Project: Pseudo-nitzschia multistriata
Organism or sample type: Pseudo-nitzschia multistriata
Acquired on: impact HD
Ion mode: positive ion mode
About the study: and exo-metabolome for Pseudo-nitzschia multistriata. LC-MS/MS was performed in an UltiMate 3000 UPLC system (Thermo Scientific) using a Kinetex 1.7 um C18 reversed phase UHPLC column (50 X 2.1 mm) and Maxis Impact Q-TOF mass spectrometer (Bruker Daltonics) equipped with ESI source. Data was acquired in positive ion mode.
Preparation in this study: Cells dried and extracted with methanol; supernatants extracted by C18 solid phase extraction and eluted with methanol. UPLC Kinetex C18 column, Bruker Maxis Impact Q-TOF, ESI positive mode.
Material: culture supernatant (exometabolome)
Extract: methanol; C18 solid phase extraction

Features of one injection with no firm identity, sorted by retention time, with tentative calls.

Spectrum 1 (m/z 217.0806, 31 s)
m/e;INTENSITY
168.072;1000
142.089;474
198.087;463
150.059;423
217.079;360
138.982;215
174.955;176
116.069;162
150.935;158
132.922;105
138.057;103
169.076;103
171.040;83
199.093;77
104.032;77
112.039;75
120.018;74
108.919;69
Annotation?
Fragments with one fitting formula: 171.040 C6H7N2O4+. Formula: undetermined. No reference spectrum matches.

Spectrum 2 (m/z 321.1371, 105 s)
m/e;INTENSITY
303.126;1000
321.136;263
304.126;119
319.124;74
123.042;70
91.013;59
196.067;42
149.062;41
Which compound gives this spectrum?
Best ion formula, uncertain: C15H18FN4O3+. This scan alone may not settle the call.
Candidates for C15H17FN4O3 [M+H]+, with the chance of each: enoxacin, CCn1cc(C(=O)O)c(=O)c2cc(F)c(N3CCNCC3)nc21: 14%; CCn1cc(C(=O)O)c(=O)c2cc(F)c(N3CCC(N)C3)nc21: 3%; not listed: 83%
Assigned peaks: m/z 321.136 C15H18FN4O3+ precursor; m/z 303.126 C15H16FN4O2+ loss of H2O

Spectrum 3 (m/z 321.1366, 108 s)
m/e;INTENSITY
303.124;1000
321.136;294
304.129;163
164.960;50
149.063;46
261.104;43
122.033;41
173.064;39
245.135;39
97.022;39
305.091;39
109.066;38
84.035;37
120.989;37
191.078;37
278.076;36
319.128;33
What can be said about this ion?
Best ion formula, uncertain: C15H18FN4O3+. This scan alone may not settle the call.
Candidates for C15H17FN4O3 [M+H]+, with the chance of each: enoxacin, CCn1cc(C(=O)O)c(=O)c2cc(F)c(N3CCNCC3)nc21: 14%; CCn1cc(C(=O)O)c(=O)c2cc(F)c(N3CCC(N)C3)nc21: 3%; not listed: 83%
Assigned peaks: m/z 321.136 C15H18FN4O3+ precursor; m/z 303.124 C15H16FN4O2+ loss of H2O; m/z 261.104 C14H14FN2O2+ loss of CH4N2O

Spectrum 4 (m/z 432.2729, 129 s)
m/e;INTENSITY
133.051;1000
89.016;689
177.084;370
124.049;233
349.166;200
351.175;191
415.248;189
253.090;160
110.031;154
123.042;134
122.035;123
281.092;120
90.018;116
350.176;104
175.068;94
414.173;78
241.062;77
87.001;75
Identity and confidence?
Fragments with one fitting formula: 122.035 C5H4N3O+. Formula: undetermined. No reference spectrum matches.

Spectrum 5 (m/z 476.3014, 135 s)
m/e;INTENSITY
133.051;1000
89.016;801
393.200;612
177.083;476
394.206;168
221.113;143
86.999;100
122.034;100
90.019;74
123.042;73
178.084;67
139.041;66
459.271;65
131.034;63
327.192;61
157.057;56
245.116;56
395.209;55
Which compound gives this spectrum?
Best ion formula, uncertain: C27H42NO6+. This scan alone may not settle the call. Much of the strong signal is not assigned to this ion.

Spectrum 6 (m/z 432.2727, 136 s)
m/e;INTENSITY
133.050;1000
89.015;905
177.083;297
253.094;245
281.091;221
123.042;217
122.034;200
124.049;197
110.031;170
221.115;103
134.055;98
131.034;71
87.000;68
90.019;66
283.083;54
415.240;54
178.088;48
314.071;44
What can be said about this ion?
Fragments with one fitting formula: 131.034 C5H7O4+, 122.034 C5H4N3O+. Formula: undetermined. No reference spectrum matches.

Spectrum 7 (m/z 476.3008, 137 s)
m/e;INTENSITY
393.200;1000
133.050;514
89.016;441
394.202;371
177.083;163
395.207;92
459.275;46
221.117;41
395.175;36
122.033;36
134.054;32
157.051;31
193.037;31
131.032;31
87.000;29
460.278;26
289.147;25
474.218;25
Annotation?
Best ion formula, uncertain: C27H42NO6+. This scan alone may not settle the call. Much of the strong signal is not assigned to this ion.

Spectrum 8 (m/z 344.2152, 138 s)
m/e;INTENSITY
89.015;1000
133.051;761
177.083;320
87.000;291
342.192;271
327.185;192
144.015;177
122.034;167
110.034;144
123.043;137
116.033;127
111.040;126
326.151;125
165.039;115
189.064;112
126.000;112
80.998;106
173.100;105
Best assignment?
Fragments with one fitting formula: 122.034 C5H4N3O+. Formula: undetermined. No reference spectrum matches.

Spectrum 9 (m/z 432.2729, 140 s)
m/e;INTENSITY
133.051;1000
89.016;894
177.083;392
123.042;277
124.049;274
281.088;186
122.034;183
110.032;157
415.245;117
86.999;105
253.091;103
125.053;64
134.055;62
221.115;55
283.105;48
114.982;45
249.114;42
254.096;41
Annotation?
Precursor loses NH3 to 415.245. Formula: undetermined. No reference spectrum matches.

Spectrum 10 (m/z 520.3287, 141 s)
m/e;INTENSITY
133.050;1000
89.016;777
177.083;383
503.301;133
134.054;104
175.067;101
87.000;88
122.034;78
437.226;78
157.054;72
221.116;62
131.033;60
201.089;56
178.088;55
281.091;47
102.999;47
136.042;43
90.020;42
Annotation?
Precursor loses NH3 to 503.301. Formula: undetermined. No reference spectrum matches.

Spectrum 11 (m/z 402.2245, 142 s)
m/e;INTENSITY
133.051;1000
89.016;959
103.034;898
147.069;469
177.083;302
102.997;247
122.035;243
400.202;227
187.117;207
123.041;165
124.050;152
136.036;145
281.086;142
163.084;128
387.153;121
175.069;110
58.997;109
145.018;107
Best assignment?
Fragments with one fitting formula: 124.050 C5H6N3O+, 122.035 C5H4N3O+. Formula: undetermined. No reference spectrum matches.

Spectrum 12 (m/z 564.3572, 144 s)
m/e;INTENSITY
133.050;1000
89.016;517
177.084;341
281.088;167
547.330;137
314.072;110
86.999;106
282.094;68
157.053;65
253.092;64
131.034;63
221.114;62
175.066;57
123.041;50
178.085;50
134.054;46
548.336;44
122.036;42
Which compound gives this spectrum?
Precursor loses NH3 to 547.330. Fragments with one fitting formula: 131.034 C5H7O4+. Formula: undetermined. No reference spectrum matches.

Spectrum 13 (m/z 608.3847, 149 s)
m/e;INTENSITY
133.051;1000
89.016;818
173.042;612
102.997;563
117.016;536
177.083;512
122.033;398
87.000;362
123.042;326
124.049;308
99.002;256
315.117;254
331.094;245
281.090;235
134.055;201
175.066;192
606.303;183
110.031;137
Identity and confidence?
Formula: undetermined. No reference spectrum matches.

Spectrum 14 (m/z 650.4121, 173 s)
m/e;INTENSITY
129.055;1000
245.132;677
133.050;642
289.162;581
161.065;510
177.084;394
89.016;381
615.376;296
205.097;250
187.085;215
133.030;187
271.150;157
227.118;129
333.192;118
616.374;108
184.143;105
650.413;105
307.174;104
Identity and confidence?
Fragments with one fitting formula: 129.055 C6H9O3+. Formula: undetermined. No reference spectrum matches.

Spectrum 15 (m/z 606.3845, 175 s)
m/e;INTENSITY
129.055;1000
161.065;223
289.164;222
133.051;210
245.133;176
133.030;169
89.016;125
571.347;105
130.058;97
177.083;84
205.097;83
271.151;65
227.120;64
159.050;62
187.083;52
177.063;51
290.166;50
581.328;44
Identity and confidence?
Precursor loses H2O + NH3 to 571.347. Fragments with one fitting formula: 129.055 C6H9O3+. Formula: undetermined. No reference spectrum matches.

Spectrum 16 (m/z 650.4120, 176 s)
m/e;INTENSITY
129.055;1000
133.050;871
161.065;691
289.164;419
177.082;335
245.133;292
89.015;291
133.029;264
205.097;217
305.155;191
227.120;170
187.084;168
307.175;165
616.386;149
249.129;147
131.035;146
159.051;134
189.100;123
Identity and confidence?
Fragments with one fitting formula: 129.055 C6H9O3+. Formula: undetermined. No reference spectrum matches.

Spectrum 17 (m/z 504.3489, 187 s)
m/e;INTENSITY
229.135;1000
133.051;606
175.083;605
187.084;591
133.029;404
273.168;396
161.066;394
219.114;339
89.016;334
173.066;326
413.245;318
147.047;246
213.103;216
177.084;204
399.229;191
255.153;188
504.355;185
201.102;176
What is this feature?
Formula: undetermined. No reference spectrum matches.

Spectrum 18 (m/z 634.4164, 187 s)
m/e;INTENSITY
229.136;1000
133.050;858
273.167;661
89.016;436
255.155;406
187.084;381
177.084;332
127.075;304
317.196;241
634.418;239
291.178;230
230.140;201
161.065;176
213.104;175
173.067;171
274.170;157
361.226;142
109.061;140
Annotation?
Fragments with one fitting formula: 127.075 C7H11O2+. Formula: undetermined. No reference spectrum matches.

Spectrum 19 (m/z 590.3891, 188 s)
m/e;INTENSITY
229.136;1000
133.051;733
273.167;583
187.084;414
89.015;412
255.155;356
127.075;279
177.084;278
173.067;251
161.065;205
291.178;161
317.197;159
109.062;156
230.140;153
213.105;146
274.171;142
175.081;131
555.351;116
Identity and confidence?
Precursor loses H2O + NH3 to 555.351. Fragments with one fitting formula: 127.075 C7H11O2+. Formula: undetermined. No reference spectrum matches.

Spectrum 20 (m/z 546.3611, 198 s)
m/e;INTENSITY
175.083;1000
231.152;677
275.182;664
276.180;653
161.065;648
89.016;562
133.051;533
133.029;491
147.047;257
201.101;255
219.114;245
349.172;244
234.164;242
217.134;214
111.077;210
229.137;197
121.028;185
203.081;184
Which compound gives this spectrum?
Formula: undetermined. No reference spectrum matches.

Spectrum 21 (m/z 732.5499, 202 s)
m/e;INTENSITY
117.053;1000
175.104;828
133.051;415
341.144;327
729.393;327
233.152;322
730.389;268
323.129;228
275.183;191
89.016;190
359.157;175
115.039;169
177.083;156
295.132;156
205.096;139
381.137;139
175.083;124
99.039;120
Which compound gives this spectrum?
Fragments with one fitting formula: 115.039 C5H7O3+. Formula: undetermined. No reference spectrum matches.

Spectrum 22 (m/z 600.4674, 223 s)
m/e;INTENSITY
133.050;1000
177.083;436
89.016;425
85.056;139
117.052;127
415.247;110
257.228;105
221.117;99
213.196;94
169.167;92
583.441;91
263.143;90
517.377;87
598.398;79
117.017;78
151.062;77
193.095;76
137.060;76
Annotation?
Fragments with one fitting formula: 151.062 C6H7N4O+. Formula: undetermined. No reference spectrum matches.

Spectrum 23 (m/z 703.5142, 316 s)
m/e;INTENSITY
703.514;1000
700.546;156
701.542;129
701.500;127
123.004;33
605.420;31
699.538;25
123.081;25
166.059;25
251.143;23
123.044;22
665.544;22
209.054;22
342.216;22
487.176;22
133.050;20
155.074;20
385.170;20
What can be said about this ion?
Fragments with one fitting formula: 123.044 C7H7O2+. Formula: undetermined. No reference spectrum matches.

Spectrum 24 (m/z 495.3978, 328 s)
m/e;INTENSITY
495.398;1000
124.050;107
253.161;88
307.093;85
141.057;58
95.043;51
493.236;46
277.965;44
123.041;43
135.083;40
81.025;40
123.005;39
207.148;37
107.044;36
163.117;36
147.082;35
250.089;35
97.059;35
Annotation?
Formula: undetermined. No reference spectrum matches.

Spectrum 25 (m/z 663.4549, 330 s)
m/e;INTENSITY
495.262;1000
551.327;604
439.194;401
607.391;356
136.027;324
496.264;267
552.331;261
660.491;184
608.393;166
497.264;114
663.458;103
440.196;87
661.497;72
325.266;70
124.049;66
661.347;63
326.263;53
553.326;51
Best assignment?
Ion formula C42H64O4P+; adduct and structure open. This scan alone may not settle the call.
